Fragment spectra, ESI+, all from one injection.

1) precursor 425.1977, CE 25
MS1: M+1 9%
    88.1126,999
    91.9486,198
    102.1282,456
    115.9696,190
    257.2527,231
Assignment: Low-mass fragments fit 102.1282 C6H16N+, 88.1126 C5H14N+. Retention time: 1074 s.

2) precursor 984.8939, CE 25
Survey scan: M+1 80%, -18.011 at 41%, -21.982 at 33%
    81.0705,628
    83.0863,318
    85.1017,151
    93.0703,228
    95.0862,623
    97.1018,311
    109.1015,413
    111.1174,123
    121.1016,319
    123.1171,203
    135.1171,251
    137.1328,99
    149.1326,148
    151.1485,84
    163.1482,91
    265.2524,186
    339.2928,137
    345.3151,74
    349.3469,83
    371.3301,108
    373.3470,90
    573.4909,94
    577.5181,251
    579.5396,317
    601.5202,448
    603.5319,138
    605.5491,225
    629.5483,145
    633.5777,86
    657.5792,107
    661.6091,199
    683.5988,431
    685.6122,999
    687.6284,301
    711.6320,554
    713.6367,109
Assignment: The ion is C63H118NO6+. Class: Glycerolipids. (p = 1.00). Retention time: 1027 s.
Assigned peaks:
- 81.0705 C6H9+
- 83.0863 C6H11+
- 85.1017 C6H13+
- 93.0703 C7H9+
- 95.0862 C7H11+
- 97.1018 C7H13+
- 109.1015 C8H13+
- 111.1174 C8H15+
- 121.1016 C9H13+
- 123.1171 C9H15+
- 135.1171 C10H15+
- 137.1328 C10H17+
- 149.1326 C11H17+
- 151.1485 C11H19+
- 163.1482 C12H19+
- 339.2928 C24H37N+•
- 573.4909 C37H65O4+
- 579.5396 C40H69NO+•
- 601.5202 C39H69O4+
- 683.5988 C45H79O4+
- 711.6320 C47H83O4+

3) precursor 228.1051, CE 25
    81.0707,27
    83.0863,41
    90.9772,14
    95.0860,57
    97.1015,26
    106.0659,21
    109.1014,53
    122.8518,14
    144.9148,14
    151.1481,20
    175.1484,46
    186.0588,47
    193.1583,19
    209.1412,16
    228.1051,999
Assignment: Formula candidates: C11H18NO2S+ 0.71. The first would be C11H17NO2S as [M+H]+. Under C11H18NO2S+: fragments: 186.0588 C8H12NO2S+, 109.1014 C8H13+, 106.0659 C7H8N+, 97.1015 C7H13+, 95.0860 C7H11+, 83.0863 C6H11+, 81.0707 C6H9+. Losses from the precursor: C3H6 to 186.0588. The spectrum may be mixed. Retention time: 1055 s.

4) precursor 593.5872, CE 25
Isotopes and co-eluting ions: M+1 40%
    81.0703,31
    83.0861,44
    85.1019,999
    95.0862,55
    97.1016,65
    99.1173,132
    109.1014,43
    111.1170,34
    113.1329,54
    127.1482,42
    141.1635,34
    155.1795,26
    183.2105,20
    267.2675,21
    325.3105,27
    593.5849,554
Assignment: Formula candidates: C39H77O3+ 0.86. The first would be C39H76O3 as [M+H]+. Under C39H77O3+: assigned ions: 127.1482 C9H19+, 113.1329 C8H17+, 109.1014 C8H13+, 99.1173 C7H15+, 97.1016 C7H13+, 95.0862 C7H11+, 85.1019 C6H13+, 83.0861 C6H11+. Retention time: 1046 s.

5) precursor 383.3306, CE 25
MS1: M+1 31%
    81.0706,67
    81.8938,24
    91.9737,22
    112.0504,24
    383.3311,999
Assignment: The ion is C27H43O+. A better scan would help confirm this. Retention time: 1029 s.

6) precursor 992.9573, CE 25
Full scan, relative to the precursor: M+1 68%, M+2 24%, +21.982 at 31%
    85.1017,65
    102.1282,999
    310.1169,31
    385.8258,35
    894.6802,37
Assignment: Tentative composition C63H126NO6+. Class: Glycerolipids. (p = 0.82). Retention time: 1040 s.
Assigned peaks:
- 85.1017 C6H13+

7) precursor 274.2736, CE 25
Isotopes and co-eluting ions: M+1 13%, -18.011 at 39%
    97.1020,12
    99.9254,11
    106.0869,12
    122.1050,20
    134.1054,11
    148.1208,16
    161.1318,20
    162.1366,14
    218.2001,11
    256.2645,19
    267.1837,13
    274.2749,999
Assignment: The ion is C16H36NO2+. A better scan would help confirm this. Retention time: 1008 s.

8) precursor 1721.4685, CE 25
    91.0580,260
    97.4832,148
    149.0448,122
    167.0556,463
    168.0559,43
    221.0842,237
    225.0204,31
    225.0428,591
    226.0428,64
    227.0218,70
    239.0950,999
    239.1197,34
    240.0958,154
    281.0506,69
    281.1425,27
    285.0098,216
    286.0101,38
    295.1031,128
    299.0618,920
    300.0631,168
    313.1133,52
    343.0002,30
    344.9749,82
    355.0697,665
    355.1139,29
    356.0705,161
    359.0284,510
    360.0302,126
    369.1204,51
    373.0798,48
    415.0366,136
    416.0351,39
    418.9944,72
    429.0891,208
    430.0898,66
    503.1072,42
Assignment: Reads as siloxane background ion. (p = 0.95). Retention time: 1004 s.

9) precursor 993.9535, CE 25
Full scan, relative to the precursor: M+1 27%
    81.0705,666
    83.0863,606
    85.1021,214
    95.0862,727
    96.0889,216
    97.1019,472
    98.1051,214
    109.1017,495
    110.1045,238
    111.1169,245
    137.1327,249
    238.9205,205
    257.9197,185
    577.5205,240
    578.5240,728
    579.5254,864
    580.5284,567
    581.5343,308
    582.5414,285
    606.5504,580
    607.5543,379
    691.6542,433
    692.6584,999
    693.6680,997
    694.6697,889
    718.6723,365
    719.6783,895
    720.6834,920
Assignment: The ion is C62H125N2O6+. This ion alone may not settle the call. Retention time: 1061 s.

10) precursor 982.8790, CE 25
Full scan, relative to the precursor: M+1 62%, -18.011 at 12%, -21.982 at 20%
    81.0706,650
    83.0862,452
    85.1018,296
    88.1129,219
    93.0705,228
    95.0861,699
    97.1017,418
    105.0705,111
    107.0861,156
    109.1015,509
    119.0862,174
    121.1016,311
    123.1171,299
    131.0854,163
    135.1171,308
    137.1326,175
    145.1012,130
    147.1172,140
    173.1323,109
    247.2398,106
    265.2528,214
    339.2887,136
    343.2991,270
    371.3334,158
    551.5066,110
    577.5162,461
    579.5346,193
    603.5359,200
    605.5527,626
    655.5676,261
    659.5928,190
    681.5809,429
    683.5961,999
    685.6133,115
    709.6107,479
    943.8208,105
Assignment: Tentative composition C63H116NO6+. (p = 0.69). Retention time: 1016 s.
Assigned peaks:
- 81.0706 C6H9+
- 83.0862 C6H11+
- 85.1018 C6H13+
- 93.0705 C7H9+
- 95.0861 C7H11+
- 97.1017 C7H13+
- 105.0705 C8H9+
- 107.0861 C8H11+
- 109.1015 C8H13+
- 119.0862 C9H11+
- 121.1016 C9H13+
- 123.1171 C9H15+
- 131.0854 C10H11+
- 135.1171 C10H15+
- 137.1326 C10H17+
- 145.1012 C11H13+
- 147.1172 C11H15+
- 371.3334 C26H43O+
- 551.5066 C35H67O4+
- 603.5359 C39H71O4+
- 605.5527 C39H73O4+
- 655.5676 C43H75O4+

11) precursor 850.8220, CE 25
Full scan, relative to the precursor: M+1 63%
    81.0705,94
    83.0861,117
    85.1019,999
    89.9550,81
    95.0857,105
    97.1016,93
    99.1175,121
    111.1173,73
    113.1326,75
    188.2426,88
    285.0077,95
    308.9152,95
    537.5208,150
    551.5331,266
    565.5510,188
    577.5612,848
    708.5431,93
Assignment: C54H108NO5+; most likely C54H104O5 as [M+NH4]+. No structure assigned. Retention time: 1027 s.

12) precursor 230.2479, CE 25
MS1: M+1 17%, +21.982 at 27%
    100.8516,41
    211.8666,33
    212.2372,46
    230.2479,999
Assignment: The ion is C14H32NO+. A better scan would help confirm this. Retention time: 1088 s.

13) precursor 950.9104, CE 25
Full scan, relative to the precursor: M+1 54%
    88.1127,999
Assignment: Tentative composition C60H120NO6+. Class: Glycerolipids. (p = 0.72). Retention time: 1027 s.

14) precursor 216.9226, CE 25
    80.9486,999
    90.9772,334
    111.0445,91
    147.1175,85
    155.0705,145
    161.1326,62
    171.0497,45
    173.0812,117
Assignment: Reads as salt cluster ion (C2H2O4ClNa4+). (p = 0.97). Retention time: 1020 s.

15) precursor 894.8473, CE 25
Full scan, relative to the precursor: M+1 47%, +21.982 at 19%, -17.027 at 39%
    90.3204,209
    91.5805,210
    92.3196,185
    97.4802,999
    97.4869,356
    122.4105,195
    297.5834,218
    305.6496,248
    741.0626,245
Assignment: Tentative composition C56H112NO6+. A better scan would help confirm this. Much of the strong signal is not assigned to this ion. Retention time: 1013 s.

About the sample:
Organism or sample type: Homo sapiens
Instrument: Thermo Q Exactive Orbitrap
Sample metadata: blank injection
Material: renal cancer cells
Strain: RCC4
Extract: methanol-chloroform lipid extraction
Medium: DMEM with 10% fetal bovine serum
Genotype: control shRNA (shNC)
Method: positive ion mode
Title: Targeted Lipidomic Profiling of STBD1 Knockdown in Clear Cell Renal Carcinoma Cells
